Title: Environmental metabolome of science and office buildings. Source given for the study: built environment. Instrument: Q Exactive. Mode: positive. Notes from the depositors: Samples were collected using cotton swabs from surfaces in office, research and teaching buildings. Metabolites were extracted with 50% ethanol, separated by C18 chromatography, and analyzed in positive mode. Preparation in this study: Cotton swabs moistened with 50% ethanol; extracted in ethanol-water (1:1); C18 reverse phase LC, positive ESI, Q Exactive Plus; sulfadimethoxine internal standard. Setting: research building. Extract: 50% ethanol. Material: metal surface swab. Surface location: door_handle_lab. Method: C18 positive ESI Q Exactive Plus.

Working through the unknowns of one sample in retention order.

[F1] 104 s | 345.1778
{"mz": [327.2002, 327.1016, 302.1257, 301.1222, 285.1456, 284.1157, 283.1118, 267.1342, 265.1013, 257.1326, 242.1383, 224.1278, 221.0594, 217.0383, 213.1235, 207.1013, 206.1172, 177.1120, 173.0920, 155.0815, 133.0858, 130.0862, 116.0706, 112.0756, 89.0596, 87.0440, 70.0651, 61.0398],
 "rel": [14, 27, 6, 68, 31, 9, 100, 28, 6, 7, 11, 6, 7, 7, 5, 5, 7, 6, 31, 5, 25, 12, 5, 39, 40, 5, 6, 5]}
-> Fragments with one fitting formula: 173.0920 C7H13N2O3+, 133.0858 C6H13O3+, 130.0862 C6H12NO2+, 116.0706 C5H10NO2+, 112.0756 C6H10NO+, 89.0596 C4H9O2+, 87.0440 C4H7O2+, 70.0651 C4H8N+.

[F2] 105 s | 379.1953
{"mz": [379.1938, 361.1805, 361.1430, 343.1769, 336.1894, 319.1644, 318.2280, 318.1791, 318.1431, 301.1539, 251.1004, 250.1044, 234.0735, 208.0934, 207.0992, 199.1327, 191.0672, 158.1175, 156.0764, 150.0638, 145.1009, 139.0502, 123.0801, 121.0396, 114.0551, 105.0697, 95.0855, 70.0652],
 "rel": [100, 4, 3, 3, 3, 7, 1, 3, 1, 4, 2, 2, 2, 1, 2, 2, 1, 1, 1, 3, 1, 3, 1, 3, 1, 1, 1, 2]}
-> Neutral losses: HNCO to 336.1894, C6H12O6 to 199.1327. Fragments with one fitting formula: 158.1175 C8H16NO2+, 156.0764 C6H10N3O2+, 145.1009 C11H13+, 139.0502 C6H7N2O2+, 123.0801 C8H11O+, 114.0551 C5H8NO2+, 105.0697 C8H9+, 95.0855 C7H11+, 70.0652 C4H8N+.

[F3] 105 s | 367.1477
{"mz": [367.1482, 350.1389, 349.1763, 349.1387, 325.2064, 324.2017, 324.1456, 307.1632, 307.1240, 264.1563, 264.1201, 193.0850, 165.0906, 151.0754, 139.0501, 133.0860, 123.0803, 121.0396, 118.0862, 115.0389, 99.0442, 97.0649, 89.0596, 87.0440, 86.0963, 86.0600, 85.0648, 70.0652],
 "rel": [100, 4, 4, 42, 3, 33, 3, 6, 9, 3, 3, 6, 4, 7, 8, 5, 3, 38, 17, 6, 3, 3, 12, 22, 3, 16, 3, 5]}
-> Fragments with one fitting formula: 151.0754 C9H11O2+, 139.0501 C6H7N2O2+, 133.0860 C6H13O3+, 123.0803 C8H11O+, 118.0862 C5H12NO2+, 115.0389 C5H7O3+, 99.0442 C5H7O2+, 97.0649 C6H9O+, 89.0596 C4H9O2+, 87.0440 C4H7O2+, 86.0963 C5H12N+, 86.0600 C4H8NO+, 85.0648 C5H9O+, 70.0652 C4H8N+.

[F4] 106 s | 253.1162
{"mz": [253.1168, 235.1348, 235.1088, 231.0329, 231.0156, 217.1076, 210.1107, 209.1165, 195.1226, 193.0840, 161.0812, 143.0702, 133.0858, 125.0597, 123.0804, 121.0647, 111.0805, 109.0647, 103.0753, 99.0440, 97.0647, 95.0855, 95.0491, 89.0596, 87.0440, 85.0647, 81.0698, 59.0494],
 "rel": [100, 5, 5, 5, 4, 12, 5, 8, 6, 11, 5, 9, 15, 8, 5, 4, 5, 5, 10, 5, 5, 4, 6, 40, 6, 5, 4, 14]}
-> Tentative composition C10H18N2NaO4+. The call may need more than this one scan.
Possible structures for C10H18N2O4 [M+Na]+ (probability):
- 0.47 N,N'-Diacetyl-lysine, CC(=O)NCCCCC(NC(C)=O)C(=O)O
- 0.53 something else
Assigned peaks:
- 59.0494 C3H7O+ (loss of C7H11N2NaO3)
- 81.0698 C6H9+ (loss of C4H9N2NaO4)
- 85.0647 C5H9O+ (loss of C5H9N2NaO3)
- 87.0440 C4H7O2+ (loss of C6H11N2NaO2)
- 89.0596 C4H9O2+ (loss of C6H9N2NaO2)
- 95.0491 C6H7O+ (loss of C4H11N2NaO3)
- 95.0855 C7H11+ (loss of C3H7N2NaO4)
- 97.0647 C6H9O+ (loss of C4H9N2NaO3)
- 99.0440 C5H7O2+ (loss of C5H11N2NaO2)
- 103.0753 C5H11O2+ (loss of C5H7N2NaO2)
- 109.0647 C7H9O+ (loss of C3H9N2NaO3)
- 111.0805 C7H11O+ (loss of C3H7N2NaO3)
- 121.0647 C8H9O+ (loss of C2H9N2NaO3)
- 123.0804 C8H11O+ (loss of C2H7N2NaO3)
- 125.0597 C7H9O2+ (loss of C3H9N2NaO2)
- 133.0858 C6H13O3+ (loss of C4H5N2NaO)
- 143.0702 C7H11O3+ (loss of C3H7N2NaO)
- 161.0812 C7H13O4+ (loss of C3H5N2Na)
- 193.0840 C9H14NaO3+ (loss of CH4N2O)
- 210.1107 C9H17NNaO3+ (loss of HNCO)
- 253.1168 precursor

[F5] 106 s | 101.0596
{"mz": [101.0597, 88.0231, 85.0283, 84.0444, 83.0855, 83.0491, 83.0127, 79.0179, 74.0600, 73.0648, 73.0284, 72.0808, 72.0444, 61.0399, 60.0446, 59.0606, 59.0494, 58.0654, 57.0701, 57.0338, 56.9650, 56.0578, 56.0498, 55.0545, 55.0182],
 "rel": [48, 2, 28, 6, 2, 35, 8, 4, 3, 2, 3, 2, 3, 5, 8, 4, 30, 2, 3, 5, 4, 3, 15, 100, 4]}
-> [M+H]+ of C5H8O2; best candidate, uncertain: 5-valerolactone, O=C1CCCCO1.
Possible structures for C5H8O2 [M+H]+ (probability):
- 0.54 5-valerolactone, O=C1CCCCO1
- 0.06 Gamma-Valerolactone, CC1CCC(=O)O1
- 0.04 4-pentenoic acid, C=CCCC(=O)O
- 0.36 something else
Assigned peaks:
- 55.0182 C3H3O+ (loss of C2H6O)
- 55.0545 C4H7+ (loss of CH2O2)
- 57.0338 C3H5O+ (loss of C2H4O)
- 59.0494 C3H7O+ (loss of C2H2O)
- 83.0491 C5H7O+ (loss of H2O)
- 85.0283 C4H5O2+ (loss of CH4)
- 101.0597 precursor

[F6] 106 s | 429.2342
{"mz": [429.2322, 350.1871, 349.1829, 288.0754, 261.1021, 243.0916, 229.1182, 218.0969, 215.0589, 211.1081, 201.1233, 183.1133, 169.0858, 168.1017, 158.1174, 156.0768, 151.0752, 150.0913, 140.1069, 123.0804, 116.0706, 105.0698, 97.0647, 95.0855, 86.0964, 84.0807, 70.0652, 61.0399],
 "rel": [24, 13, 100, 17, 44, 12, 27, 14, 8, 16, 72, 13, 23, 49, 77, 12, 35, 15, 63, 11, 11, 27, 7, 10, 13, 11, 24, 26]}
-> Formula candidates: C19H33N4O7+ (score 0.53, explains 87%). Top candidate: [M+H]+ of C19H32N4O7. If C19H33N4O7+: fragment formulas: 229.1182 C10H17N2O4+, 218.0969 C16H12N+, 211.1081 C10H15N2O3+, 201.1233 C9H17N2O3+, 183.1133 C9H15N2O2+, 169.0858 C9H13O3+, 168.1017 C9H14NO2+, 158.1174 C8H16NO2+, 156.0768 C6H10N3O2+, 151.0752 C9H11O2+, 150.0913 C9H12NO+, 140.1069 C8H14NO+, 123.0804 C8H11O+, 116.0706 C5H10NO2+, 105.0698 C8H9+, 97.0647 C6H9O+, 95.0855 C7H11+, 86.0964 C5H12N+, 84.0807 C5H10N+, 70.0652 C4H8N+.

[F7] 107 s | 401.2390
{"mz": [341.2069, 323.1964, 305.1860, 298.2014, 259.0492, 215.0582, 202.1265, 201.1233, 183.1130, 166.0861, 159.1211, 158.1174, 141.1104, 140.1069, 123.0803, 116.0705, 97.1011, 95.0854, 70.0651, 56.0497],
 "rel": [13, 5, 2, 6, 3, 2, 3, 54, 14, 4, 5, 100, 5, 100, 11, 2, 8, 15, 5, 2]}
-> Tentative composition C18H33N4O6+.
Assigned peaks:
- 70.0651 C4H8N+
- 95.0854 C7H11+
- 97.1011 C7H13+
- 123.0803 C8H11O+
- 140.1069 C8H14NO+
- 158.1174 C8H16NO2+
- 183.1130 C9H15N2O2+
- 201.1233 C9H17N2O3+
- 298.2014 C16H28NO4+ (loss of C2H5N3O2)
- 323.1964 C17H27N2O4+ (loss of CH6N2O2)
- 341.2069 C17H29N2O5+ (loss of CH4N2O)

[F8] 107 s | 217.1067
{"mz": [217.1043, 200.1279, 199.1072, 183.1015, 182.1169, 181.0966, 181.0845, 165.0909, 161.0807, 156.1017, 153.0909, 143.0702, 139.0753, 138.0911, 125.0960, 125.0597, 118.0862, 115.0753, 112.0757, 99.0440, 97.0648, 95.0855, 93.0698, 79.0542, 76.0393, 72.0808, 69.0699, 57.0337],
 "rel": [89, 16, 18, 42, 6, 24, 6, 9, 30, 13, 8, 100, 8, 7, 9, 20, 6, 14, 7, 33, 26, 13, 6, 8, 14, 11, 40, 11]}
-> Fragments with one fitting formula: 161.0807 C7H13O4+, 156.1017 C8H14NO2+, 143.0702 C7H11O3+, 138.0911 C8H12NO+, 125.0960 C8H13O+, 125.0597 C7H9O2+, 115.0753 C6H11O2+, 112.0757 C6H10NO+, 99.0440 C5H7O2+, 97.0648 C6H9O+, 95.0855 C7H11+, 93.0698 C7H9+, 79.0542 C6H7+, 72.0808 C4H10N+, 69.0699 C5H9+, 57.0337 C3H5O+.

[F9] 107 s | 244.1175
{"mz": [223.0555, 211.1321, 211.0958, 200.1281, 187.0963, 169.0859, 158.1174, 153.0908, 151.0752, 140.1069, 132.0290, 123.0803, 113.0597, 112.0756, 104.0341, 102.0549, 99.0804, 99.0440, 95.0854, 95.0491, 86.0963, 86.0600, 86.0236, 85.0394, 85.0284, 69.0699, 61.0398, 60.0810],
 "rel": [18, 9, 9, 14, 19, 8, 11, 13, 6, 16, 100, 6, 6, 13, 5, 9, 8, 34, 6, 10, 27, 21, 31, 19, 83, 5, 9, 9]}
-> C11H18NO5+; most likely C11H17NO5 as [M+H]+. No structure assigned.
Assigned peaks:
- 60.0810 C3H10N+ (loss of C8H8O5)
- 69.0699 C5H9+ (loss of C6H9NO5)
- 85.0284 C4H5O2+ (loss of C7H13NO3)
- 86.0236 C3H4NO2+ (loss of C8H14O3)
- 86.0600 C4H8NO+ (loss of C7H10O4)
- 86.0963 C5H12N+ (loss of C6H6O5)
- 95.0491 C6H7O+ (loss of C5H11NO4)
- 95.0854 C7H11+ (loss of C4H7NO5)
- 99.0440 C5H7O2+ (loss of C6H11NO3)
- 99.0804 C6H11O+ (loss of C5H7NO4)
- 102.0549 C4H8NO2+ (loss of C7H10O3)
- 104.0341 C3H6NO3+ (loss of C8H12O2)
- 112.0756 C6H10NO+ (loss of C5H8O4)
- 113.0597 C6H9O2+ (loss of C5H9NO3)
- 123.0803 C8H11O+ (loss of C3H7NO4)
- 132.0290 C4H6NO4+ (loss of C7H12O)
- 140.1069 C8H14NO+ (loss of C3H4O4)
- 151.0752 C9H11O2+ (loss of C2H7NO3)
- 153.0908 C9H13O2+ (loss of C2H5NO3)
- 158.1174 C8H16NO2+ (loss of C3H2O3)
- 169.0859 C9H13O3+ (loss of C2H5NO2)
- 187.0963 C9H15O4+ (loss of C2H3NO)
- 200.1281 C10H18NO3+ (loss of CO2)

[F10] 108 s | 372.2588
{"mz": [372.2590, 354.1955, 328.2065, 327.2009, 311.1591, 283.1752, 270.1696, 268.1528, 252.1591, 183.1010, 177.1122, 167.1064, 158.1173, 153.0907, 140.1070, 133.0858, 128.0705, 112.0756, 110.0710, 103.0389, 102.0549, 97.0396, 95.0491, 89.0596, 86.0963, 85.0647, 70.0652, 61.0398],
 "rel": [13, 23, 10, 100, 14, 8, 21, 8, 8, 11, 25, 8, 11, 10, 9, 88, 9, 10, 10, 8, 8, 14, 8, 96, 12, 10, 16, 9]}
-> Tentative composition C16H38NO8+. This scan alone may not settle the call.
Assigned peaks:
- 85.0647 C5H9O+
- 89.0596 C4H9O2+
- 95.0491 C6H7O+
- 103.0389 C4H7O3+
- 133.0858 C6H13O3+
- 153.0907 C9H13O2+
- 158.1173 C8H16NO2+
- 167.1064 C10H15O2+
- 177.1122 C8H17O4+ (loss of C8H21NO4)
- 183.1010 C10H15O3+ (loss of C6H23NO5)
- 270.1696 C14H24NO4+ (loss of C2H14O4)
- 283.1752 C12H27O7+ (loss of C4H11NO)
- 327.2009 C14H31O8+ (loss of C2H7N)
- 372.2590 precursor

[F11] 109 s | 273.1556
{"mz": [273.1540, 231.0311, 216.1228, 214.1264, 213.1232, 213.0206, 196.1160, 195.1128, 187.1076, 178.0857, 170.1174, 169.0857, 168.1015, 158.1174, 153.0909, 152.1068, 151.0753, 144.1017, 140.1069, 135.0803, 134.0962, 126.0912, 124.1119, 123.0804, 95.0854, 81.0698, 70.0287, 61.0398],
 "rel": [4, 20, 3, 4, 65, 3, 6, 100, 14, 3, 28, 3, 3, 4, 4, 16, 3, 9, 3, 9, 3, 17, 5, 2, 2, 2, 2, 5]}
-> Fragments with one fitting formula: 170.1174 C9H16NO2+, 152.1068 C9H14NO+, 144.1017 C7H14NO2+, 135.0803 C9H11O+, 126.0912 C7H12NO+, 124.1119 C8H14N+. Formula candidates: C11H21N4O4+ (score 0.36, explains 90%).

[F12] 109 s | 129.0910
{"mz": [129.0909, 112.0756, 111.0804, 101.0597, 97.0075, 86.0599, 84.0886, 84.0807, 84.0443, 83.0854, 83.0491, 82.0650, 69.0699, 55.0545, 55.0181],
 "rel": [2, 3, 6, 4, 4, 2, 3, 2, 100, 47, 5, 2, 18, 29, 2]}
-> Composition C7H13O2+; not identified further. This scan alone may not settle the call. Some main peaks are unassigned, so the spectrum may be mixed.

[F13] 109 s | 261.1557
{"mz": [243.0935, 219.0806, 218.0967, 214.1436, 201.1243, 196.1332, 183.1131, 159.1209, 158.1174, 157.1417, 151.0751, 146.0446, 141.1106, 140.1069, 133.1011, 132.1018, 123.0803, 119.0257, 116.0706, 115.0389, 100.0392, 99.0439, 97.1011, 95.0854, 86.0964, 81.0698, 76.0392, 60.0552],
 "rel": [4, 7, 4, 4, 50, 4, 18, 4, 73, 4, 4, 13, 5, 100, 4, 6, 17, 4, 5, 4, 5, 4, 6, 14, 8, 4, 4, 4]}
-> Fragments with one fitting formula: 158.1174 C8H16NO2+, 146.0446 C5H8NO4+, 140.1069 C8H14NO+, 132.1018 C6H14NO2+, 123.0803 C8H11O+, 116.0706 C5H10NO2+, 97.1011 C7H13+, 95.0854 C7H11+, 86.0964 C5H12N+.

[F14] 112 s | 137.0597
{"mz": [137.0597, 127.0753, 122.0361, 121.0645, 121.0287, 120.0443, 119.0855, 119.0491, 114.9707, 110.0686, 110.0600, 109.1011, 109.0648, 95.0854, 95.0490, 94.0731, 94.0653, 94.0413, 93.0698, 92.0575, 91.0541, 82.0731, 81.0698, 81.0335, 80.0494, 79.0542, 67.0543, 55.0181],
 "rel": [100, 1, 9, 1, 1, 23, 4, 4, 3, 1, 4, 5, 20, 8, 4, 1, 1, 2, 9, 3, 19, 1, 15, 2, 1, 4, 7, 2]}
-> C8H9O2+; most likely C8H8O2 as [M+H]+. No structure assigned.
Possible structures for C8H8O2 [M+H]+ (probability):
- 0.05 4-ethylcyclohexa-3,5-diene-1,2-dione, CCC1=CC(=O)C(=O)C=C1
- 0.05 3-ethylcyclohexa-3,5-diene-1,2-dione, CCC1=CC=CC(=O)C1=O
- 0.04 2,6-Dimethylbenzoquinone, CC1=CC(=O)C=C(C)C1=O
- 0.86 something else
Assigned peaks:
- 55.0181 C3H3O+ (loss of C5H6O)
- 67.0543 C5H7+ (loss of C3H2O2)
- 79.0542 C6H7+ (loss of C2H2O2)
- 81.0335 C5H5O+ (loss of C3H4O)
- 81.0698 C6H9+ (loss of C2O2)
- 91.0541 C7H7+ (loss of CH2O2)
- 93.0698 C7H9+ (loss of CO2)
- 95.0490 C6H7O+ (loss of C2H2O)
- 109.0648 C7H9O+ (loss of CO)
- 119.0491 C8H7O+ (loss of H2O)
- 121.0287 C7H5O2+ (loss of CH4)
- 122.0361 C7H6O2+•
- 137.0597 precursor

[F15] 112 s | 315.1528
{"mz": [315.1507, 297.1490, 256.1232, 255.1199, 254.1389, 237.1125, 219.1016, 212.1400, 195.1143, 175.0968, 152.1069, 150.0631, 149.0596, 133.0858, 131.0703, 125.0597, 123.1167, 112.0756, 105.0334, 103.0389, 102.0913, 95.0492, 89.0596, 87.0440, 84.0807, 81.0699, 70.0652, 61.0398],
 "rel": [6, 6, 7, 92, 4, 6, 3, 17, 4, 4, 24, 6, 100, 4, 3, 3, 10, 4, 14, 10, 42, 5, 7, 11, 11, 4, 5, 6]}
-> Fragments with one fitting formula: 152.1069 C9H14NO+, 123.1167 C9H15+, 103.0389 C4H7O3+, 102.0913 C5H12NO+, 89.0596 C4H9O2+, 87.0440 C4H7O2+, 84.0807 C5H10N+.

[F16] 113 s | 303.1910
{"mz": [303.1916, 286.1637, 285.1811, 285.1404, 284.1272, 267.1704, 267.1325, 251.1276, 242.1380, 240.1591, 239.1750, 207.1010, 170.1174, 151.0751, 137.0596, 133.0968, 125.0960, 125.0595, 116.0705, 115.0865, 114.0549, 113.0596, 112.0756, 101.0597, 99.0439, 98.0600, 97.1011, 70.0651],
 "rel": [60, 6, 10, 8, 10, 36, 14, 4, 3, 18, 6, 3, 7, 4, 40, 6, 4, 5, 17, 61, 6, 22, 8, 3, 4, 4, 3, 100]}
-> Tentatively 9-[[(1S)-4-amino-1-carboxybutyl]amino]-9-oxononanoic acid, NCCCC(NC(=O)CCCCCCCC(=O)O)C(=O)O or a related isomer (C14H26N2O5, [M+H]+). Likely class: Carboxylic acids and derivatives.
Possible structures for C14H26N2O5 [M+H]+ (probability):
- 0.32 9-[[(1S)-4-amino-1-carboxybutyl]amino]-9-oxononanoic acid, NCCCC(NC(=O)CCCCCCCC(=O)O)C(=O)O
- 0.68 something else
Assigned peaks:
- 70.0651 C4H8N+
- 112.0756 C6H10NO+ (loss of C8H17NO4)
- 113.0596 C6H9O2+ (loss of C8H18N2O3)
- 114.0549 C5H8NO2+ (loss of C9H19NO3)
- 115.0865 C5H11N2O+ (loss of C9H16O4)
- 116.0705 C5H10NO2+ (loss of C9H17NO3)
- 125.0595 C7H9O2+ (loss of C7H18N2O3)
- 125.0960 C8H13O+ (loss of C6H14N2O4)
- 133.0968 C5H13N2O2+ (loss of C9H14O3)
- 137.0596 C8H9O2+ (loss of C6H18N2O3)
- 170.1174 C9H16NO2+ (loss of C5H11NO3)
- 239.1750 C13H23N2O2+ (loss of CH2O2 + H2O)
- 240.1591 C13H22NO3+ (loss of CH5NO2)
- 267.1704 C14H23N2O3+ (loss of 2 H2O)
- 285.1811 C14H25N2O4+ (loss of H2O)
- 286.1637 C14H24NO5+ (loss of NH3)
- 303.1916 precursor

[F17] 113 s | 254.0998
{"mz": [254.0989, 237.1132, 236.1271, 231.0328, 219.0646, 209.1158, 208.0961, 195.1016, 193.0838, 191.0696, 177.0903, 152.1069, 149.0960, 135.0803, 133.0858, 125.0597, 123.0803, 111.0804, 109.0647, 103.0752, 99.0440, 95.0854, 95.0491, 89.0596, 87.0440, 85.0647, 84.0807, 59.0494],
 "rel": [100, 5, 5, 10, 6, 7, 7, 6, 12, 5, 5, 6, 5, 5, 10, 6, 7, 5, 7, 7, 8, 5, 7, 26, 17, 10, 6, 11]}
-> [M+Na]+ of C10H17NO5, probably Suberyl glycine, O=C(O)CCCCCCC(=O)NCC(=O)O. Likely class: Carboxylic acids and derivatives. This ion alone may not settle the call.
Assigned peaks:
- 59.0494 C3H7O+ (loss of C7H10NNaO4)
- 84.0807 C5H10N+ (loss of C5H7NaO5)
- 85.0647 C5H9O+ (loss of C5H8NNaO4)
- 87.0440 C4H7O2+ (loss of C6H10NNaO3)
- 89.0596 C4H9O2+ (loss of C6H8NNaO3)
- 95.0491 C6H7O+ (loss of C4H10NNaO4)
- 95.0854 C7H11+ (loss of C3H6NNaO5)
- 99.0440 C5H7O2+ (loss of C5H10NNaO3)
- 103.0752 C5H11O2+ (loss of C5H6NNaO3)
- 109.0647 C7H9O+ (loss of C3H8NNaO4)
- 111.0804 C7H11O+ (loss of C3H6NNaO4)
- 123.0803 C8H11O+ (loss of C2H6NNaO4)
- 125.0597 C7H9O2+ (loss of C3H8NNaO3)
- 133.0858 C6H13O3+ (loss of C4H4NNaO2)
- 135.0803 C9H11O+ (loss of CH6NNaO4)
- 152.1069 C9H14NO+ (loss of CH3NaO4)
- 193.0838 C9H14NaO3+ (loss of CH3NO2)
- 254.0989 precursor

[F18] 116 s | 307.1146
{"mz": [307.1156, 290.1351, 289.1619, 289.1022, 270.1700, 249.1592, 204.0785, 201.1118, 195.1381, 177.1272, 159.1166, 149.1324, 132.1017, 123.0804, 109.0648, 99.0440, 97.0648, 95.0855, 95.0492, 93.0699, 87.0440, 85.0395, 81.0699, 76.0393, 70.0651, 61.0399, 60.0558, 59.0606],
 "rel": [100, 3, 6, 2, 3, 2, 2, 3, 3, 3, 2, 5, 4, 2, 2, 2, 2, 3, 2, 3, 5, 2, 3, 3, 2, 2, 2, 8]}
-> Fragments with one fitting formula: 149.1324 C11H17+, 132.1017 C6H14NO2+, 123.0804 C8H11O+, 109.0648 C7H9O+, 99.0440 C5H7O2+, 97.0648 C6H9O+, 95.0855 C7H11+, 95.0492 C6H7O+, 93.0699 C7H9+, 87.0440 C4H7O2+, 85.0395 C3H5N2O+, 81.0699 C6H9+, 76.0393 C2H6NO2+, 70.0651 C4H8N+, 59.0606 C2H7N2+.

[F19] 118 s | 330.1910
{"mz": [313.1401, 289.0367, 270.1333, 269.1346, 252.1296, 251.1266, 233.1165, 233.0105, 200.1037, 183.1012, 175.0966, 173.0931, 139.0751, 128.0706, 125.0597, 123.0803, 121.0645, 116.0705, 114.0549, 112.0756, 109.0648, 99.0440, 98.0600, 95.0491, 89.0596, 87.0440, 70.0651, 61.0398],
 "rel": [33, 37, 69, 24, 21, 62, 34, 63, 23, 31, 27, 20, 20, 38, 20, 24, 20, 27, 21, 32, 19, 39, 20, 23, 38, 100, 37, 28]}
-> Tentative composition C16H28NO6+.
Assigned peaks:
- 70.0651 C4H8N+
- 87.0440 C4H7O2+
- 89.0596 C4H9O2+
- 95.0491 C6H7O+
- 98.0600 C5H8NO+
- 99.0440 C5H7O2+
- 109.0648 C7H9O+
- 112.0756 C6H10NO+
- 114.0549 C5H8NO2+
- 116.0705 C5H10NO2+
- 121.0645 C8H9O+
- 123.0803 C8H11O+
- 125.0597 C7H9O2+
- 128.0706 C6H10NO2+
- 139.0751 C8H11O2+ (loss of C8H17NO4)
- 175.0966 C8H15O4+ (loss of C8H13NO2)
- 183.1012 C10H15O3+ (loss of C6H13NO3)
- 233.1165 C14H17O3+ (loss of C2H11NO3)
- 251.1266 C14H19O4+ (loss of C2H9NO2)
- 270.1333 C13H20NO5+ (loss of C3H8O)
